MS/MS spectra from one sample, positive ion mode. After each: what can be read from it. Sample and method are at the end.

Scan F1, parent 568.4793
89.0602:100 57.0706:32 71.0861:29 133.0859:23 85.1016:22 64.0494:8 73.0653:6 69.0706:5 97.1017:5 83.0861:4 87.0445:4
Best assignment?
Fragments with one fitting formula: 89.0602 C4H9O2+, 85.1016 C6H13+, 73.0653 C4H9O+, 71.0861 C5H11+, 57.0706 C4H9+. Formula: undetermined. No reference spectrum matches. Elutes at 493 s.

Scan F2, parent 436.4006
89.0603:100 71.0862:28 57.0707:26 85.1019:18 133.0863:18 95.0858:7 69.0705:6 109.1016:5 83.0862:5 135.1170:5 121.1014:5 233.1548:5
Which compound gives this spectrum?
Fragments with one fitting formula: 109.1016 C8H13+, 95.0858 C7H11+, 89.0603 C4H9O2+, 85.1019 C6H13+, 83.0862 C6H11+, 71.0862 C5H11+, 69.0705 C5H9+, 57.0707 C4H9+. Formula: undetermined. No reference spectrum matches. Elutes at 492 s.

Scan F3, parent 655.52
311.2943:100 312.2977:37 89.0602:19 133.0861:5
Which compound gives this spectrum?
Ion formula probably C34H72NO10+. The selected precursor is its M+1 isotope peak. Elutes at 499 s.

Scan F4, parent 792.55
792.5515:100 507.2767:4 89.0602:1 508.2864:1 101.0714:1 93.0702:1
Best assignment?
Fragments with one fitting formula: 101.0714 C4H9N2O+, 93.0702 C7H9+, 89.0602 C4H9O2+. Formula: undetermined. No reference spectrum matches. Elutes at 497 s.

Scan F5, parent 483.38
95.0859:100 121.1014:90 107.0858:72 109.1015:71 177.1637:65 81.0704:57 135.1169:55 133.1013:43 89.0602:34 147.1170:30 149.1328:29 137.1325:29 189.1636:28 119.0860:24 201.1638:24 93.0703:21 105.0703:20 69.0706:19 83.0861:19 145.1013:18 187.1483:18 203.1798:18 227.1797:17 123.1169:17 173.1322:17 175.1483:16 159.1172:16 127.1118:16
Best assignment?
Fragments with one fitting formula: 137.1325 C10H17+, 119.0860 C9H11+, 109.1015 C8H13+, 107.0858 C8H11+, 105.0703 C8H9+, 95.0859 C7H11+, 93.0703 C7H9+, 89.0602 C4H9O2+, 83.0861 C6H11+, 81.0704 C6H9+, 69.0706 C5H9+. Formula: undetermined. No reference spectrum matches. Elutes at 498 s.

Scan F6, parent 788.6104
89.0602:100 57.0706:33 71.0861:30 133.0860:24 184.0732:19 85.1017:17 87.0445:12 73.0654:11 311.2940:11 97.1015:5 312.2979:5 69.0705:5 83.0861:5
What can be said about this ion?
Fragments with one fitting formula: 97.1015 C7H13+, 89.0602 C4H9O2+, 87.0445 C4H7O2+, 85.1017 C6H13+, 73.0654 C4H9O+, 71.0861 C5H11+, 57.0706 C4H9+. Formula: undetermined. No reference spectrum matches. Elutes at 494 s.

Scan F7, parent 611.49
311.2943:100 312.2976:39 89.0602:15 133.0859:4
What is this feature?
Ion formula probably C32H68NO9+. The selected precursor is its M+1 isotope peak. Elutes at 500 s.

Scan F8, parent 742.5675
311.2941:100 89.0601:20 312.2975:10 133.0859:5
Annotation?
Fragments with one fitting formula: 89.0601 C4H9O2+. Formula: undetermined. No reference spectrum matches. Elutes at 496 s.

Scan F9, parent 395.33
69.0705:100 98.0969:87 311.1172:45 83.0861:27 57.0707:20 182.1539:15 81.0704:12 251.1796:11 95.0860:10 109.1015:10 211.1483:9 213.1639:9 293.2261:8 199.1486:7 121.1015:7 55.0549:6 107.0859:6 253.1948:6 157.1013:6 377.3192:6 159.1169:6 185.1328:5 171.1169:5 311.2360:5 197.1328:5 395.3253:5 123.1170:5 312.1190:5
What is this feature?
Fragments with one fitting formula: 171.1169 C13H15+, 157.1013 C12H13+, 109.1015 C8H13+, 107.0859 C8H11+, 98.0969 C6H12N+, 95.0860 C7H11+, 83.0861 C6H11+, 81.0704 C6H9+, 69.0705 C5H9+, 57.0707 C4H9+, 55.0549 C4H7+. Formula: undetermined. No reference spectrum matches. Elutes at 493 s.

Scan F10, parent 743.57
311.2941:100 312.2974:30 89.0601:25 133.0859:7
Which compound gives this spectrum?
Tentatively CCCCCCCCCCCCCCCCCC(=O)OCCOCCOCCOCCOCCOCCOCCOCCOCCOCCO or a related isomer (C38H76O12, [M+NH4]+). Likely class: Fatty Acyls. The selected precursor is its M+1 isotope peak. Elutes at 497 s.

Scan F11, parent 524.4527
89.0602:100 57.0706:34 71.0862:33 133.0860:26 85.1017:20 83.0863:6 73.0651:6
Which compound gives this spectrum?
Fragments with one fitting formula: 89.0602 C4H9O2+, 85.1017 C6H13+, 83.0863 C6H11+, 73.0651 C4H9O+, 71.0862 C5H11+, 57.0706 C4H9+. Formula: undetermined. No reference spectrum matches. Elutes at 494 s.

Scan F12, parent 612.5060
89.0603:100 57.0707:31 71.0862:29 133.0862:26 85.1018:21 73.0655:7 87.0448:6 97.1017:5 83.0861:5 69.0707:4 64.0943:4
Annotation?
Fragments with one fitting formula: 97.1017 C7H13+, 89.0603 C4H9O2+, 87.0448 C4H7O2+, 85.1018 C6H13+, 73.0655 C4H9O+, 71.0862 C5H11+, 57.0707 C4H9+. Formula: undetermined. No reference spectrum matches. Elutes at 492 s.

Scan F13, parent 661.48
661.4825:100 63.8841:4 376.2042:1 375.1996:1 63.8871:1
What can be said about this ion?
Ion formula probably C34H68NaO10+. The selected precursor is its M+2 isotope peak. Elutes at 499 s.

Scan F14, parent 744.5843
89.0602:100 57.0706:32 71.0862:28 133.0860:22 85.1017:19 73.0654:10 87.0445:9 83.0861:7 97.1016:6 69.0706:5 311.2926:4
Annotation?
Fragments with one fitting formula: 97.1016 C7H13+, 89.0602 C4H9O2+, 87.0445 C4H7O2+, 85.1017 C6H13+, 83.0861 C6H11+, 73.0654 C4H9O+, 71.0862 C5H11+, 69.0706 C5H9+, 57.0706 C4H9+. Formula: undetermined. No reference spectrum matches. Elutes at 494 s.

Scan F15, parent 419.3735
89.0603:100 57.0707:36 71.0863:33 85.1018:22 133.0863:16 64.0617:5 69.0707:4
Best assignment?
Fragments with one fitting formula: 89.0603 C4H9O2+, 85.1018 C6H13+, 71.0863 C5H11+, 57.0707 C4H9+. Formula: undetermined. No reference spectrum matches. Elutes at 492 s.

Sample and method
Source: Euphorbiaceae
Mass spectrometer: Q-Exactive Plus
Preparation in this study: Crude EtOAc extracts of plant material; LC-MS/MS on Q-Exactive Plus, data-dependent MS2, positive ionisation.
Run details: setting: New Caledonia; material: plant crude extract; method: Q-Exactive Plus, ddMS2, positive mode; extract: ethyl acetate
Study: New Caledonian Euphorbiaceae part2
Repository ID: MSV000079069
